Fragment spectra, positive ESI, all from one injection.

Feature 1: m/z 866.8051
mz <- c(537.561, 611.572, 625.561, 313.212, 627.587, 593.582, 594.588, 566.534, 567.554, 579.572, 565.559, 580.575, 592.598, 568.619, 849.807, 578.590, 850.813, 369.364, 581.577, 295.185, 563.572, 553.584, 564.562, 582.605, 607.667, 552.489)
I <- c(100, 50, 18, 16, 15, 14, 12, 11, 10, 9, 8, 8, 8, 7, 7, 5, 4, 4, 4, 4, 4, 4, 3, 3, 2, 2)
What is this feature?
Ion formula probably C54H106NO6+. The selected precursor is its M+2 isotope peak. Eluted at 4297 s.

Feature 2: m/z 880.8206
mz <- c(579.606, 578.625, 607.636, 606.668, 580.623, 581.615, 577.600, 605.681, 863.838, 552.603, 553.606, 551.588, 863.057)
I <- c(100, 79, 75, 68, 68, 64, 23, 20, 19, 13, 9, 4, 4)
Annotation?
Ion formula probably C55H108NO6+. The selected precursor is its M+2 isotope peak. Eluted at 4308 s.

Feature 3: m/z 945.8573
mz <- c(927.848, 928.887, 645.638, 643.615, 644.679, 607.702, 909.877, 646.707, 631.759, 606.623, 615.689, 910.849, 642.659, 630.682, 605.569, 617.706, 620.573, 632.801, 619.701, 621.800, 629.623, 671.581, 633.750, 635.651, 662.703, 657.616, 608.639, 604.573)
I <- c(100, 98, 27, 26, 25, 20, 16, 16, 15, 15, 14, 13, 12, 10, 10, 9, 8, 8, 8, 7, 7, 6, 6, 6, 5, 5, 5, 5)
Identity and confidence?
Ion formula probably C59H113N2O6+. This ion alone may not settle the call. Eluted at 4309 s.

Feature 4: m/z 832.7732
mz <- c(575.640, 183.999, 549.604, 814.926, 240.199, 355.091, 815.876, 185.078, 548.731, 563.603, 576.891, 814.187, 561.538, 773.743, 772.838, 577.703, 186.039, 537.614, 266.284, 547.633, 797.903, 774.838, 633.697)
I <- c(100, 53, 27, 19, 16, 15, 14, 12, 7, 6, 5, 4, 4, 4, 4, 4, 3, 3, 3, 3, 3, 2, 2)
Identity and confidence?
Ion formula probably C53H102NO5+. This scan alone may not settle the call. Eluted at 4293 s.

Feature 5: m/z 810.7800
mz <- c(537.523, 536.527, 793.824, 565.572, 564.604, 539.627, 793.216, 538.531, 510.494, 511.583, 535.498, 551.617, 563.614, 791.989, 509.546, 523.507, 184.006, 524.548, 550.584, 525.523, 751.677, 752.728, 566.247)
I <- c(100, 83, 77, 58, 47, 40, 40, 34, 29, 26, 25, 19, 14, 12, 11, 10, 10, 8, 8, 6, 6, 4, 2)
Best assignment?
Ion formula probably C51H102NO5+. The selected precursor is its M+2 isotope peak. Eluted at 4304 s.

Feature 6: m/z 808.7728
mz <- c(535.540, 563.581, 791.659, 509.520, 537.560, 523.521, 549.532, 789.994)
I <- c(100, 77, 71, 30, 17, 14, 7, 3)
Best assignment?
Ion formula probably C51H102NO5+. This scan alone may not settle the call. Eluted at 4297 s.

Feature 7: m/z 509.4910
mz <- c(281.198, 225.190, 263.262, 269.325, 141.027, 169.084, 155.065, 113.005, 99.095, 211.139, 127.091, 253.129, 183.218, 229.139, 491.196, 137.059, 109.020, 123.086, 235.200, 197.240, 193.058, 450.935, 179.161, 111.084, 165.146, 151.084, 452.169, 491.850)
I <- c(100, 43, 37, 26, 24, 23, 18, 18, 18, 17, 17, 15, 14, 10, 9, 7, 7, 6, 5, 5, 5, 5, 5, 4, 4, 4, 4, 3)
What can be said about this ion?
Ion formula probably C33H65O3+. This scan alone may not settle the call. Some main peaks are unassigned, so the spectrum may be mixed. Eluted at 4301 s.

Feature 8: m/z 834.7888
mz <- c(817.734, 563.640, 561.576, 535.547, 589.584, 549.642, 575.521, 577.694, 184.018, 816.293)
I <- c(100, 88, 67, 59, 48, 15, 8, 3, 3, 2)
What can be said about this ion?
Ion formula probably C53H104NO5+. This scan alone may not settle the call. Eluted at 4300 s.

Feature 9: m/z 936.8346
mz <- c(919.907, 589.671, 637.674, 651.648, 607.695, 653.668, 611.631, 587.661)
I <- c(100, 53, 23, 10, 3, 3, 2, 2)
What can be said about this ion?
Ion formula probably C61H110NO5+. This scan alone may not settle the call. Some main peaks are unassigned, so the spectrum may be mixed. Eluted at 4299 s.

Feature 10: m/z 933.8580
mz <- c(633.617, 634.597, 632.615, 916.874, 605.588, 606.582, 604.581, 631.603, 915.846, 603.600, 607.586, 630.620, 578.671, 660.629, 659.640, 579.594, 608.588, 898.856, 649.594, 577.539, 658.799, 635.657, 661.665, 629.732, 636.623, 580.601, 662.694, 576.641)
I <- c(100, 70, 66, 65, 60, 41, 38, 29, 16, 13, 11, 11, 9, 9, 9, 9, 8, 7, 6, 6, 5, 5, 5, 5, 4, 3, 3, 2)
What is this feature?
Ion formula probably C58H113N2O6+. This scan alone may not settle the call. Eluted at 4319 s.

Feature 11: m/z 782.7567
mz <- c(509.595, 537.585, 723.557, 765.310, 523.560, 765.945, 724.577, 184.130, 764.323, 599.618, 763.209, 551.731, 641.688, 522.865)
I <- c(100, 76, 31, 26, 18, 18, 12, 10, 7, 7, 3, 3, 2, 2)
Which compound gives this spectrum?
Ion formula probably C49H100NO5+. This scan alone may not settle the call. Eluted at 4301 s.

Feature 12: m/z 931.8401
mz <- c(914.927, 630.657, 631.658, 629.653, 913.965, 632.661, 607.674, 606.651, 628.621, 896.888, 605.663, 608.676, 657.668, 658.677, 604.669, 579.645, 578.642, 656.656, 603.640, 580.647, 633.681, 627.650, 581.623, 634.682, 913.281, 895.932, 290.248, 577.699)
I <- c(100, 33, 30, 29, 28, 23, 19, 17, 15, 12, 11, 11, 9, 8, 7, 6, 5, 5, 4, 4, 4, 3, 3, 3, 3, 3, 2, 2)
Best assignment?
Ion formula probably C58H111N2O6+. This ion alone may not settle the call. Eluted at 4292 s.

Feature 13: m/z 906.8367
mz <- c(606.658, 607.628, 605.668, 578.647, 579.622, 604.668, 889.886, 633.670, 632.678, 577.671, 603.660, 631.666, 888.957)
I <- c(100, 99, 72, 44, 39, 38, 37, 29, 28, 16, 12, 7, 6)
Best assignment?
Ion formula probably C57H110NO6+. The selected precursor is its M+2 isotope peak. Eluted at 4308 s.

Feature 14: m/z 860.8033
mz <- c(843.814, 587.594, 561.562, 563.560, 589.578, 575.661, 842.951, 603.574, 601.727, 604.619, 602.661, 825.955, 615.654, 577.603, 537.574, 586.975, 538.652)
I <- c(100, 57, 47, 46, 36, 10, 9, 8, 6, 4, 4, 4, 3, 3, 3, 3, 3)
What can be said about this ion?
Ion formula probably C55H106NO5+. Eluted at 4306 s.

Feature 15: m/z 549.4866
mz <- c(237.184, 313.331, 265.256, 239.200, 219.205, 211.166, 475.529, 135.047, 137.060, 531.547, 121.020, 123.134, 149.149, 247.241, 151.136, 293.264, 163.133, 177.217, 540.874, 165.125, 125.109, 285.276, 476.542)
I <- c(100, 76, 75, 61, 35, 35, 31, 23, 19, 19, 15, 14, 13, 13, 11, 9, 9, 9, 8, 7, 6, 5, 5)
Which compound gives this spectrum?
Ion formula probably C35H65O4+. Eluted at 4305 s.

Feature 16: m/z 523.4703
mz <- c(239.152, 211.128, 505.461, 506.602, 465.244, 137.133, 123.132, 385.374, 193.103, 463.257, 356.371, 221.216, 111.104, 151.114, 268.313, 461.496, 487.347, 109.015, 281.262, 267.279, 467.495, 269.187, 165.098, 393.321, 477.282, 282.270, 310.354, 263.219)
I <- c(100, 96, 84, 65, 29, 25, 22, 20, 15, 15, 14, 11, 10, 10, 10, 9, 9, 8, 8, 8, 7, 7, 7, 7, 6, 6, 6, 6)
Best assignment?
Composition C33H63O4+; not identified further. This scan alone may not settle the call. Eluted at 4310 s.

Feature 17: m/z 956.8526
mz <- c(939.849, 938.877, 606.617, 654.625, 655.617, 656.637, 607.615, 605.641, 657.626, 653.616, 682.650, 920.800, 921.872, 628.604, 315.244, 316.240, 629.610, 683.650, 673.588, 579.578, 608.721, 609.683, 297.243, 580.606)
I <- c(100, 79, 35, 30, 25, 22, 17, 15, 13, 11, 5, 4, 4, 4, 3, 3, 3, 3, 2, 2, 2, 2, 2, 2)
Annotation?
Composition C61H112NO6+; not identified further. The selected precursor is its M+2 isotope peak. Eluted at 4302 s.

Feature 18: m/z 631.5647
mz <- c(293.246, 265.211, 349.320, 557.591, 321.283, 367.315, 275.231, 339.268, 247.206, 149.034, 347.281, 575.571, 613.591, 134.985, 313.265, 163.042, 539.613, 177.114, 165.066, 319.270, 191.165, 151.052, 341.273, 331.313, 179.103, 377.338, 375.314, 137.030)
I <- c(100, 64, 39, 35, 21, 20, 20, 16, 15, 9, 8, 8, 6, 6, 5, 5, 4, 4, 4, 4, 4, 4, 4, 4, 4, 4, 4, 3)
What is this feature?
Ion formula probably C41H75O4+. Eluted at 4317 s.

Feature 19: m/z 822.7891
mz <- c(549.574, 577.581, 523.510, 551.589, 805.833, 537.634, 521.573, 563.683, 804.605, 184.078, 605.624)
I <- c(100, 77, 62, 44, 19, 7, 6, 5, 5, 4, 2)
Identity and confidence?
Ion formula probably C52H104NO5+. Eluted at 4320 s.

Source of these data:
Species: Homo sapiens
Instrument: LTQ Orbitrap Velos
Study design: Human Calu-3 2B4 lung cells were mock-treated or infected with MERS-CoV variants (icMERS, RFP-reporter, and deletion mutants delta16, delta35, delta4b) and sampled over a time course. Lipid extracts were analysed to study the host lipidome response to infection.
Treatment: icMERS-CoV infection
Time: 0 hours
Material: Calu-3 2B4 cells
Method: lipidomics, positive mode
Title: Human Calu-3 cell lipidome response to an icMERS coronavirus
